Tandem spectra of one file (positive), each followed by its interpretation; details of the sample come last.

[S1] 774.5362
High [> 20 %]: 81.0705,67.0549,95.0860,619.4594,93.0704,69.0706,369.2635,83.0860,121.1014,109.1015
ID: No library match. No confident formula. By mass alone: 121.1014 C9H13+, 109.1015 C8H13+, 95.0860 C7H11+, 93.0704 C7H9+, 83.0860 C6H11+. CE 27.5.

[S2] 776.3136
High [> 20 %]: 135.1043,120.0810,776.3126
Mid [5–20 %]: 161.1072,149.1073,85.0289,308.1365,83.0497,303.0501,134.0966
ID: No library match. No confident formula. By mass alone: 161.1072 C10H13N2+, 149.1073 C9H13N2+, 134.0966 C9H12N+, 120.0810 C8H10N+, 85.0289 C4H5O2+, 83.0497 C5H7O+. CE 27.5.

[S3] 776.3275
High [> 20 %]: 137.0597 [C8H9O2+]
Mid [5–20 %]: 175.0753 [C11H11O2+],575.2266 [C33H35O9+],81.0341 [C5H5O+],205.0860 [C12H13O3+],187.0752 [C12H11O2+]
Low [≤ 5 %]: 122.0364,189.0909 [C12H13O2+],157.0652,557.2183
ID: Best ion formula, uncertain: C42H50NO13+. Estimated probability 0.59. CE 27.5.

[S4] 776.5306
High [> 20 %]: 177.0546 [C10H9O3+],67.0549 [C5H7+],81.0705 [C6H9+],95.0859 [C7H11+],121.1013 [C9H13+],469.4046 [C32H53O2+],93.0704 [C7H9+],145.0282 [C9H5O2+],109.1015 [C8H13+]
Mid [5–20 %]: 186.0555 [C11H8NO2+]
ID: Best ion formula, uncertain: C44H74NO10+. Estimated probability 0.57. CE 27.5.

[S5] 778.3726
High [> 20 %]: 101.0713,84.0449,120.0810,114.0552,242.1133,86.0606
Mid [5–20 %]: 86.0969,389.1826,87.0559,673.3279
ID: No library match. No confident formula. By mass alone: 120.0810 C8H10N+, 114.0552 C5H8NO2+, 101.0713 C4H9N2O+, 87.0559 C3H7N2O+, 86.0969 C5H12N+, 86.0606 C4H8NO+, 84.0449 C4H6NO+. CE 27.5.

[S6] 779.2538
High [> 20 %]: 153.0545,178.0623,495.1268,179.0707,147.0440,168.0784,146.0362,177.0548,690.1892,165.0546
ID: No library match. No confident formula. By mass alone: 153.0545 C8H9O3+. CE 27.5.

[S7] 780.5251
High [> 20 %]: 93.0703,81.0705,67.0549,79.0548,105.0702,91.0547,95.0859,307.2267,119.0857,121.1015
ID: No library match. No confident formula. By mass alone: 121.1015 C9H13+, 119.0857 C9H11+, 105.0702 C8H9+, 95.0859 C7H11+, 93.0703 C7H9+, 91.0547 C7H7+, 81.0705 C6H9+, 79.0548 C6H7+. CE 27.5.

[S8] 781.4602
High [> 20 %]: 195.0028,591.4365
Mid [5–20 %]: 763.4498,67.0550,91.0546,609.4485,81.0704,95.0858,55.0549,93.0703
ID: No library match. No confident formula. Losses from the precursor: H2O to 763.4498. By mass alone: 95.0858 C7H11+, 93.0703 C7H9+, 91.0546 C7H7+, 81.0704 C6H9+. CE 27.5.

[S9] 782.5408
High [> 20 %]: 81.0705 [C6H9+],67.0550 [C5H7+],93.0702 [C7H9+],79.0547 [C6H7+],105.0702 [C8H9+],91.0547 [C7H7+],309.2422 [C19H33O3+],104.1074,95.0857 [C7H11+],133.1012 [C10H13+]
ID: Best ion formula, uncertain: C43H76NO11+. Estimated probability 0.86. CE 27.5.

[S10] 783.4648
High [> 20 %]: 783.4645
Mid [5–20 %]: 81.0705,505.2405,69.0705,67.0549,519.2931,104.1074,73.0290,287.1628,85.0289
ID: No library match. No confident formula. By mass alone: 104.1074 C5H14NO+, 85.0289 C4H5O2+, 73.0290 C3H5O2+. CE 27.5.

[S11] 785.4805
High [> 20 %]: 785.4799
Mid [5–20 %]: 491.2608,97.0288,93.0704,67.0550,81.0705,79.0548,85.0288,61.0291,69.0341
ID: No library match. No confident formula. By mass alone: 97.0288 C5H5O2+, 93.0704 C7H9+, 85.0288 C4H5O2+, 81.0705 C6H9+, 79.0548 C6H7+. CE 27.5.

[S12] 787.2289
High [> 20 %]: 317.0652 [C16H13O7+],479.1179 [C22H23O12+],85.0290 [C4H5O2+]
Mid [5–20 %]: 71.0498 [C4H7O+],302.0419 [C15H10O7+•]
Low [≤ 5 %]: 153.0184,285.0391,129.0545,274.0468,57.0343
ID: [M+H]+ of C34H42O21; a weak lead is COc1cc(-c2oc3cc(OC4OC(COC5OC(C)C(O)C(O)C5O)C(O)C(O)C4O)cc(O)c3c(=O)c2OC2OC(CO)C(O)C(O)C2O)ccc1O or something close to it. Likely class: Flavonoids. Estimated probability 0.53. CE 27.5.
Possible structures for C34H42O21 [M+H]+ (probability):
  COc1cc(-c2oc3cc(OC4OC(CO)C(O)C(O)C4O)cc(O)c3c(=O)c2OC2OC(COC3OC(C)C(O)C(O)C3O)C(O)C(O)C2O)ccc1O: 0.12
  COc1cc(-c2oc3cc(OC4OC(CO)C(O)C(O)C4O)cc(O)c3c(=O)c2OC2OC(CO)C(O)C(O)C2OC2OC(C)C(O)C(O)C2O)ccc1O: 0.06
  COc1cc(-c2oc3cc(OC4OC(COC5OC(C)C(O)C(O)C5O)C(O)C(O)C4O)cc(O)c3c(=O)c2OC2OC(CO)C(O)C(O)C2O)ccc1O: 0.05
  COc1ccc(-c2oc3cc(OC4OC(CO)C(O)C(O)C4O)cc(O)c3c(=O)c2OC2OC(COC3OC(C)C(O)C(O)C3O)C(O)C(O)C2O)cc1O: 0.05
  not listed: 0.72

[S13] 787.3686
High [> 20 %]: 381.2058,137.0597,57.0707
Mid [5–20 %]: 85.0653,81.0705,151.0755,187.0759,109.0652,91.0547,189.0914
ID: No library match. No confident formula. By mass alone: 151.0755 C9H11O2+, 109.0652 C7H9O+, 91.0547 C7H7+, 85.0653 C5H9O+, 81.0705 C6H9+. CE 27.5.

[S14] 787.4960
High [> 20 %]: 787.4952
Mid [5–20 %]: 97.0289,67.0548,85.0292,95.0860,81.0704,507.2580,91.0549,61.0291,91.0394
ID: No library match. No confident formula. By mass alone: 97.0289 C5H5O2+, 95.0860 C7H11+, 91.0394 C3H7O3+, 81.0704 C6H9+, 67.0548 C5H7+. CE 27.5.

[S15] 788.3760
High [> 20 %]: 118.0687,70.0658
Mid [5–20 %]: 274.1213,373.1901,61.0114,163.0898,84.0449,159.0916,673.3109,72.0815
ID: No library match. No confident formula. By mass alone: 159.0916 C10H11N2+, 84.0449 C4H6NO+. CE 27.5.

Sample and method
Study organism: Ginkgo biloba
Mass spectrometer: Q Exactive
Dataset: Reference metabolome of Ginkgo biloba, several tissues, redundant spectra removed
